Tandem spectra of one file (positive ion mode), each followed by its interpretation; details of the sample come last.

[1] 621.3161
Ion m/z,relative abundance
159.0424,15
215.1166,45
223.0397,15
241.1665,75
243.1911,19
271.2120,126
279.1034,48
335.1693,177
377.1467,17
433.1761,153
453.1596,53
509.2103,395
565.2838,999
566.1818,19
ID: The ion is C33H51O7P2+. This scan alone may not settle the call. RT 2362 s.

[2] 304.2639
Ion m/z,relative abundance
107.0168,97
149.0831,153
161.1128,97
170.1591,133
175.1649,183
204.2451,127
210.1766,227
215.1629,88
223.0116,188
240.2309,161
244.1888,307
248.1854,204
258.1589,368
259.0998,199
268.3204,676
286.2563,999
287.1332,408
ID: The ion is C18H35NNaO+. Another ion of the same compound would help confirm this. RT 2323 s.

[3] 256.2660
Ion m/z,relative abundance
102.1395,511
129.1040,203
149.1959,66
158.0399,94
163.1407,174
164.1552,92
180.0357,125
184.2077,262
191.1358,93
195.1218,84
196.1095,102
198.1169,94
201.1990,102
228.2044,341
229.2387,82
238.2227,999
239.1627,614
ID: Best ion formula, uncertain: C16H34NO+. This scan alone may not settle the call. RT 2282 s.

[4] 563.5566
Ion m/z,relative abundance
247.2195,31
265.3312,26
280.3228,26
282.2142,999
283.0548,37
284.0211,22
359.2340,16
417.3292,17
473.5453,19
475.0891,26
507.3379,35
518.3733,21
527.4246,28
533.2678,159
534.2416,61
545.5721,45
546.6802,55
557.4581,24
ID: Best ion formula, uncertain: C36H71N2O2+. This scan alone may not settle the call. Much of the strong signal is not assigned to this ion. RT 2311 s.

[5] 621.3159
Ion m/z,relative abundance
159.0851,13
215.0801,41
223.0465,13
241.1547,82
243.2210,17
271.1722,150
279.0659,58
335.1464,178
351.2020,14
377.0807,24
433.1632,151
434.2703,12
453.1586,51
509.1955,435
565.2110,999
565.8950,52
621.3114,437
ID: The ion is C33H51O7P2+. This scan alone may not settle the call. Much of the strong signal is not assigned to this ion. RT 2299 s.

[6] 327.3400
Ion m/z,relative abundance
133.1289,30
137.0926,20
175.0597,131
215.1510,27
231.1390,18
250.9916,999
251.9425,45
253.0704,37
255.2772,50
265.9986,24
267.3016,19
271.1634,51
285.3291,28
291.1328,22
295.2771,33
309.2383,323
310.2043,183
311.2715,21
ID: The ion is C20H43N2O+. This scan alone may not settle the call. Much of the strong signal is not assigned to this ion. RT 2265 s.

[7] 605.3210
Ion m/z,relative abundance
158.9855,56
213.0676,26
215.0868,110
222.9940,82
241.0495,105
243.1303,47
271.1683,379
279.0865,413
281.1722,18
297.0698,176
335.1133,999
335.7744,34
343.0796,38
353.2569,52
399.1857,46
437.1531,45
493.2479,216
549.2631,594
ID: The ion is C33H51O6P2+. This scan alone may not settle the call. RT 2443 s.

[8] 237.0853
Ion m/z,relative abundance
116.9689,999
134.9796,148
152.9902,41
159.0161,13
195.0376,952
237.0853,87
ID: Likely calcium adduct ion: CaC8H21O3S+. (p = 0.93). RT 2365 s.

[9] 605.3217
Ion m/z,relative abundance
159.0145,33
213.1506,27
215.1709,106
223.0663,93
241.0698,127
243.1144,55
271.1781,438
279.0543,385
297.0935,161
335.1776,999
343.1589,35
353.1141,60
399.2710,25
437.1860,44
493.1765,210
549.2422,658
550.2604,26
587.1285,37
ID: The ion is C33H51O6P2+. This scan alone may not settle the call. RT 2381 s.

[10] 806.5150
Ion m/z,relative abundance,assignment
219.1580,13,
241.1674,85,
343.3073,14,
370.1593,595,
371.2481,95,C24H32N2Na+
487.2445,66,
588.3704,999,C35H51NNaO5+
589.3712,316,
743.4436,10,
761.6379,10,
789.5515,24,
806.5048,815,C48H69N3NaO6+ (precursor)
ID: C48H69N3NaO6+; most likely C48H69N3O6 as [M+Na]+. No structure assigned. This scan alone may not settle the call. (p = 0.75). RT 2444 s.
Structure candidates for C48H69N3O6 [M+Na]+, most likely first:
- Irganox 3114, CC(C)(C)c1cc(Cn2c(=O)n(Cc3cc(C(C)(C)C)c(O)c(C(C)(C)C)c3)c(=O)n(Cc3cc(C(C)(C)C)c(O)c(C(C)(C)C)c3)c2=O)cc(C(C)(C)C)c1O 0.30
- other 0.70

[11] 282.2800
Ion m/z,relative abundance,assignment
95.0864,45,C7H11+
97.1020,69,C7H13+
100.0766,31,C5H10NO+
109.1021,36,C8H13+
111.1178,49,C8H15+
114.0923,60,C6H12NO+
121.1021,28,C9H13+
123.1179,27,C9H15+
128.1080,49,C7H14NO+
135.1178,51,C10H15+
142.1238,37,C8H16NO+
149.1337,45,C11H17+
156.1395,31,C9H18NO+
163.1495,34,
170.1553,30,C10H20NO+
247.2441,207,C18H31+ loss of H2O + NH3
265.2549,220,C18H33O+ loss of NH3
282.2814,999,C18H36NO+ (precursor)
ID: A weak lead: FA 18:1 amide, C18H35NO, [M+H]+. (p = 0.53). RT 2432 s.

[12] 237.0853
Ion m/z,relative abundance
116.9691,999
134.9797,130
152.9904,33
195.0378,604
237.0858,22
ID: Likely calcium adduct ion: CaC8H21O3S+. (p = 0.93). RT 2301 s.

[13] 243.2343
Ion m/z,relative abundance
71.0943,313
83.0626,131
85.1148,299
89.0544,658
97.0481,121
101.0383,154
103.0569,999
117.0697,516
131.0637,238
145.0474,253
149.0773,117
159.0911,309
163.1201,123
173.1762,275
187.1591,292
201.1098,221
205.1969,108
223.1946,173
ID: The ion is C15H31O2+. This scan alone may not settle the call. Much of the strong signal is not assigned to this ion. RT 2414 s.

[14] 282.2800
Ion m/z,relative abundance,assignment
95.0865,42,C7H11+
97.1021,67,C7H13+
100.0767,27,C5H10NO+
109.1022,36,C8H13+
111.0815,25,C7H11O+
111.1179,48,C8H15+
114.0924,58,C6H12NO+
121.1023,31,C9H13+
128.1081,46,C7H14NO+
135.1180,47,C10H15+
142.1239,35,C8H16NO+
149.1338,47,C11H17+
156.1397,32,C9H18NO+
163.1496,33,
170.1553,26,C10H20NO+
247.2442,197,C18H31+ loss of H2O + NH3
265.2551,220,C18H33O+ loss of NH3
282.2816,999,C18H36NO+ (precursor)
ID: A weak lead: FA 18:1 amide, C18H35NO, [M+H]+. (p = 0.53). RT 2369 s.

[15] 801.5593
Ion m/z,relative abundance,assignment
97.8935,37,
133.0855,41,
137.8870,34,
219.1533,30,
219.1761,999,C15H23O+
293.9389,45,
311.2963,266,C20H39O2+
312.3000,296,
418.3731,38,
510.1707,49,
646.8845,44,
672.5740,49,
683.7661,37,
790.7375,46,
ID: C48H73N4O6+; most likely C48H69N3O6 as [M+NH4]+. No structure assigned. Likely class: Benzene and substituted derivatives. Another ion of the same compound would help confirm this. (p = 0.74). RT 2405 s.

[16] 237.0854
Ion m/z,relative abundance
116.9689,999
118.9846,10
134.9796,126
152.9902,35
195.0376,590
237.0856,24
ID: Likely calcium adduct ion: CaC8H21O3S+. (p = 0.93). RT 2426 s.

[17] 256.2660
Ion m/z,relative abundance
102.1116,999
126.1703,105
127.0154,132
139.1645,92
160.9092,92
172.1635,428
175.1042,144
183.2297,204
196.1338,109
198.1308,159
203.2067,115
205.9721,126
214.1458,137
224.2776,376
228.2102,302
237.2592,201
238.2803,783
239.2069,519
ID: Best ion formula, uncertain: C16H34NO+. This scan alone may not settle the call. Much of the strong signal is not assigned to this ion. RT 2407 s.

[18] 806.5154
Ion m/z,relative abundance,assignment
219.1999,17,
241.1399,94,
242.2214,12,
370.1566,581,
371.2121,69,C23H28N2NaO+
588.3727,999,
589.3555,230,
747.6403,10,
789.4683,17,
806.5146,697,C48H69N3NaO6+ (precursor)
ID: C48H69N3NaO6+; most likely C48H69N3O6 as [M+Na]+. No structure assigned. Likely class: Benzene and substituted derivatives. This scan alone may not settle the call. (p = 0.75). RT 2385 s.
Structure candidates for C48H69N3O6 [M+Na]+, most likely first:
- Irganox 3114, CC(C)(C)c1cc(Cn2c(=O)n(Cc3cc(C(C)(C)C)c(O)c(C(C)(C)C)c3)c(=O)n(Cc3cc(C(C)(C)C)c(O)c(C(C)(C)C)c3)c2=O)cc(C(C)(C)C)c1O 0.30
- other 0.70

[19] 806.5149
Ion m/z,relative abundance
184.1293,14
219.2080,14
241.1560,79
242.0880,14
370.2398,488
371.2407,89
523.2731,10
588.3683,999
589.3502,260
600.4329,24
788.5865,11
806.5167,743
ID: Best ion formula, uncertain: C48H69N3NaO6+. This scan alone may not settle the call. RT 2321 s.

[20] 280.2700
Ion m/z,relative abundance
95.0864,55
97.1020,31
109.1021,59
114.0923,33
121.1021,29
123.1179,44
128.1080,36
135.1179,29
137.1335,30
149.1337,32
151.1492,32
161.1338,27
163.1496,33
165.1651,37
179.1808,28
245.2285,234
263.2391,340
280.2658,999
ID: No annotation. RT 2363 s.

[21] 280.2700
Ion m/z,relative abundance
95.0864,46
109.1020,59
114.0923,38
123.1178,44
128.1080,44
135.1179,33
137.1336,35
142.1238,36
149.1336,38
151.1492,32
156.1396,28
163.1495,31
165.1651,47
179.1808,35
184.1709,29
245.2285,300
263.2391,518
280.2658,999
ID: No confident match or formula. RT 2428 s.

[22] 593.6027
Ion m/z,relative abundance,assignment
232.9634,21,
284.2961,92,C18H38NO+
297.1316,30,
309.3287,134,C20H41N2+
309.7498,46,
310.3125,999,C20H40NO+
310.7580,605,
319.7636,175,
327.3397,88,C20H43N2O+
328.7652,25,
353.1882,54,
355.2308,77,
363.0769,24,
418.1867,21,
432.3430,21,
440.7411,19,
452.4028,96,
538.2168,21,
ID: C38H77N2O2+; most likely C38H76N2O2 as [M+H]+. No structure assigned. (p = 0.81). RT 2476 s.
Structure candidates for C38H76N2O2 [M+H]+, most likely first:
- CCCCCCCCCCCCCCCCCC(=O)NCCNC(=O)CCCCCCCCCCCCCCCCC 0.38
- other 0.62

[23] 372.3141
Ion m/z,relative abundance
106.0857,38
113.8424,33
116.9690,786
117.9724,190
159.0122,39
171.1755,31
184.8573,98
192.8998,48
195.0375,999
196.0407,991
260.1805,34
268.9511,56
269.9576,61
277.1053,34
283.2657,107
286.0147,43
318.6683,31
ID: Best ion formula, uncertain: C21H42NO4+. This scan alone may not settle the call. Much of the strong signal is not assigned to this ion. RT 2327 s.

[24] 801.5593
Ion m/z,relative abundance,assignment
203.1322,69,
219.1378,999,C12H17N3O+•
219.7542,55,
504.3130,12,
560.1000,32,
616.2699,16,
672.4261,12,
727.1876,13,
728.3635,103,
745.5132,11,
782.8783,15,
784.4391,320,
ID: C48H73N4O6+; most likely C48H69N3O6 as [M+NH4]+. No structure assigned. Another ion of the same compound would help confirm this. (p = 0.74). RT 2469 s.

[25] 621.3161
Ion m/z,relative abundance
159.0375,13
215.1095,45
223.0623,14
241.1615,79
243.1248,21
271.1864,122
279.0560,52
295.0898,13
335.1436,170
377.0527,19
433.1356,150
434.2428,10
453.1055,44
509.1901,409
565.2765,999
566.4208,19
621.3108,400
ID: The ion is C33H51O7P2+. This scan alone may not settle the call. RT 2425 s.

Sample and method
Organism: Mus musculus
Mass spectrometer: LTQ Orbitrap Velos
Study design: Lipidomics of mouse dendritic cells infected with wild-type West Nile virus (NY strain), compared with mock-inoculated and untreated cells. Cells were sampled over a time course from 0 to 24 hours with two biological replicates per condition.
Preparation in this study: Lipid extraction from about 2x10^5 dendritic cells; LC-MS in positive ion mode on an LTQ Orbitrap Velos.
Sample metadata: time: 4 h; method: lipidomics, positive mode, LTQ Orbitrap Velos; treatment: mock inoculum; material: dendritic cells
Data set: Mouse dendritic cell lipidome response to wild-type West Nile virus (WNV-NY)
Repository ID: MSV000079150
